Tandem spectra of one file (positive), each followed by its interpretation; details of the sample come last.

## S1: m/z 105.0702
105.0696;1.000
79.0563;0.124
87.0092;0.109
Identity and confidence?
The ion is C8H9+. This scan alone may not settle the call. tR 187 s.

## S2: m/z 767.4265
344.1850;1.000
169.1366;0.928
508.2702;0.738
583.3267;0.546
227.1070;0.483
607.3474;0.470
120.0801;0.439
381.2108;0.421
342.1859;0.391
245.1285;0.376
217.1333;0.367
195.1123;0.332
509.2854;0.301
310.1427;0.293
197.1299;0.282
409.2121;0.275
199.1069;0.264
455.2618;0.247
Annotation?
No confident match or formula. tR 182 s.

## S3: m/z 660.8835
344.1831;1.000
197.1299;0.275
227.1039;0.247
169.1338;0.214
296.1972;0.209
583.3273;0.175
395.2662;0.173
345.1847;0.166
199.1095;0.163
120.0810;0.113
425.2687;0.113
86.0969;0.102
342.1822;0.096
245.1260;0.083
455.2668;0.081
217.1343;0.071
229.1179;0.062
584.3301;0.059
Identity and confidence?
Fragments with one fitting formula: 120.0810 C8H10N+, 86.0969 C5H12N+. tR 174 s.

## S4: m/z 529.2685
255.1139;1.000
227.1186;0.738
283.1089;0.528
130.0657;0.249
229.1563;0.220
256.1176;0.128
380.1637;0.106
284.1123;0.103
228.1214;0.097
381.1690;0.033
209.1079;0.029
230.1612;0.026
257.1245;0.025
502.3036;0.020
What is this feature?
Best ion formula, uncertain: C27H37N4O7+. This ion alone may not settle the call. tR 181 s.
Assigned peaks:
  380.1637: C26H22NO2+
  227.1186: C14H15N2O+
  130.0657: C9H8N+

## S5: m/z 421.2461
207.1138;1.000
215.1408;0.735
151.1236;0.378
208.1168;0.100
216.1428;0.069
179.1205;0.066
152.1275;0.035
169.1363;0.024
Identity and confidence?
Likely formula C21H32N4O5 ([M+H]+, ion C21H33N4O5+). Class: Carboxylic acids and derivatives. tR 176 s.
Assigned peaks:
  207.1138: C11H15N2O2+
  151.1236: C9H15N2+

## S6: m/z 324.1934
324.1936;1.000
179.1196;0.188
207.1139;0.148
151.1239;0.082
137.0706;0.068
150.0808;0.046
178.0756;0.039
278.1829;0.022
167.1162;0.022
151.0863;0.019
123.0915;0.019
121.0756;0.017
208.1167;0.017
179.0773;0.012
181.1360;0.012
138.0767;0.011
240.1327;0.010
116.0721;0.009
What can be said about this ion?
Likely formula C16H25N3O4 ([M+H]+, ion C16H26N3O4+). Class: Carboxylic acids and derivatives. tR 179 s.
Assigned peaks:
  324.1936: C16H26N3O4+ (precursor)
  278.1829: C15H24N3O2+
  240.1327: C11H18N3O3+
  207.1139: C11H15N2O2+
  167.1162: C9H15N2O+
  151.1239: C9H15N2+
  137.0706: C7H9N2O+
  123.0915: C7H11N2+
  121.0756: C7H9N2+

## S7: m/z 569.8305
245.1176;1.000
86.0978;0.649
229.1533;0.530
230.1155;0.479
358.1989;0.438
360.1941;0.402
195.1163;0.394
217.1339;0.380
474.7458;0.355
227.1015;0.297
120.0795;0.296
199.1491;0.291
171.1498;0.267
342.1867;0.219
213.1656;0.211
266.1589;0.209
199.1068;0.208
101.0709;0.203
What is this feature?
Fragments with one fitting formula: 101.0709 C4H9N2O+, 86.0978 C5H12N+. Often a marker: 86.0978 (leucine or isoleucine immonium); isomers are possible. tR 172 s.

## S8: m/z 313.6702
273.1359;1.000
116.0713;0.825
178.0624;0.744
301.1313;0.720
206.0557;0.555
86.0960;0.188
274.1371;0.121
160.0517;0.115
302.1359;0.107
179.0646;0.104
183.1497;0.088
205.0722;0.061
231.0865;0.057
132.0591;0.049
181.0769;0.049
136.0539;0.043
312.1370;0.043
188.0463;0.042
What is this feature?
Fragments with one fitting formula: 86.0960 C5H12N+. Often a marker: 86.0960 (leucine or isoleucine immonium); isomers are possible. tR 189 s.

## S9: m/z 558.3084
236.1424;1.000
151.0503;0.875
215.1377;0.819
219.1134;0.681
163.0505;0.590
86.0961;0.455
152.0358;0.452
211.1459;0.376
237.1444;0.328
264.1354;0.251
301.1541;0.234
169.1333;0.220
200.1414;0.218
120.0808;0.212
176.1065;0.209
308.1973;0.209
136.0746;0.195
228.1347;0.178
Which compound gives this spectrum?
Fragments with one fitting formula: 120.0808 C8H10N+, 86.0961 C5H12N+. Often a marker: 120.0808 (phenylalanine immonium), 86.0961 (leucine or isoleucine immonium); isomers are possible. tR 179 s.

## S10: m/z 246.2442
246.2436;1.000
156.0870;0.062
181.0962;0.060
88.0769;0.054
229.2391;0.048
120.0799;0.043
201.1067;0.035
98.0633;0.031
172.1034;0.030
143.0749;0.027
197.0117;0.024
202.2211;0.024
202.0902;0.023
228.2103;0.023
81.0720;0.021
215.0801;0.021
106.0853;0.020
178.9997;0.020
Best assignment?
Best ion formula, uncertain: C14H32NO2+. This scan alone may not settle the call. tR 184 s.

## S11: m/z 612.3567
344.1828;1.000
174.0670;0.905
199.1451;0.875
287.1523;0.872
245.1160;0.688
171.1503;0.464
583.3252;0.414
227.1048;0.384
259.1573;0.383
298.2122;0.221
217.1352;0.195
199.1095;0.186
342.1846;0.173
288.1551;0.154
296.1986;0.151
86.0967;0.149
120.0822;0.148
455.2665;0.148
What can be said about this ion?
Fragments with one fitting formula: 171.1503 C9H19N2O+, 86.0967 C5H12N+. tR 172 s.

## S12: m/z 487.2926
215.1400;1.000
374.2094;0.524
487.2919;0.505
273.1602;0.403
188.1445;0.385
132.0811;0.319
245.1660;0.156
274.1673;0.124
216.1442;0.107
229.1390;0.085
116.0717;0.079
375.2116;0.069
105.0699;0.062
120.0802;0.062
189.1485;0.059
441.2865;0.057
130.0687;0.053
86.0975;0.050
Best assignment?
Likely formula C26H38N4O5 ([M+H]+, ion C26H39N4O5+). tR 178 s.
Assigned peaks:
  487.2919: C26H39N4O5+ (precursor)
  441.2865: C25H37N4O3+
  273.1602: C16H21N2O2+
  245.1660: C15H21N2O+
  215.1400: C10H19N2O3+
  188.1445: C13H18N+
  132.0811: C9H10N+
  120.0802: C8H10N+
  116.0717: C5H10NO2+
  105.0699: C8H9+
  86.0975: C5H12N+

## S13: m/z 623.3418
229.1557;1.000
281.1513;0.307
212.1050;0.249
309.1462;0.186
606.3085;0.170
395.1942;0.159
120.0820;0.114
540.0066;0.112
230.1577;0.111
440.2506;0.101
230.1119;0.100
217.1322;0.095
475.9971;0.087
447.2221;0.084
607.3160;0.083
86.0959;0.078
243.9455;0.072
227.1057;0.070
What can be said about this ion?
Likely formula C29H46N6O9 ([M+H]+, ion C29H47N6O9+). tR 174 s.
Assigned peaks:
  606.3085: C29H44N5O9+
  395.1942: C18H27N4O6+
  230.1119: C9H16N3O4+
  229.1557: C11H21N2O3+
  217.1322: C13H17N2O+
  120.0820: C8H10N+
  86.0959: C5H12N+

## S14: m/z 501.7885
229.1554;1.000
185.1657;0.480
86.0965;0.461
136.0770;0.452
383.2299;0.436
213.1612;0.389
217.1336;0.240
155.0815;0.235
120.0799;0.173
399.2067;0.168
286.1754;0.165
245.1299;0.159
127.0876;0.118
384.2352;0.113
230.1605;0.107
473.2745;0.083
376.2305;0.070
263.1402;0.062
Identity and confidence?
Fragments with one fitting formula: 127.0876 C6H11N2O+, 86.0965 C5H12N+. Often a marker: 86.0965 (leucine or isoleucine immonium); isomers are possible. tR 172 s.

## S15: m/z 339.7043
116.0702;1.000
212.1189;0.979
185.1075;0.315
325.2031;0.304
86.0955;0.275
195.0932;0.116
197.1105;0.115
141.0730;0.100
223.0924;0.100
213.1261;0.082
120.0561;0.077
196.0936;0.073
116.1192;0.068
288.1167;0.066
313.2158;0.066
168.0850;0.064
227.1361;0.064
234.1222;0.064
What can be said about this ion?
Fragments with one fitting formula: 116.1192 C5H14N3+, 116.0702 C5H10NO2+, 86.0955 C5H12N+. Often a marker: 86.0955 (leucine or isoleucine immonium); isomers are possible. tR 175 s.

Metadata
Species named by the depositors: Escherichia coli
Mass spectrometer: maXis 4G
Preparation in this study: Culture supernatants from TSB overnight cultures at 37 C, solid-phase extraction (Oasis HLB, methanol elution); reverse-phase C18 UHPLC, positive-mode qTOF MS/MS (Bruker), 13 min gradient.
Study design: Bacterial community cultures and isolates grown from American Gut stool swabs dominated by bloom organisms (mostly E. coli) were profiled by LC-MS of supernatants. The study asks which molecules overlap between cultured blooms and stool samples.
Material: culture supernatant
Extract: solid-phase extraction, methanol eluate
Medium: tryptic soy broth
Dataset: AMG Bloom Attack
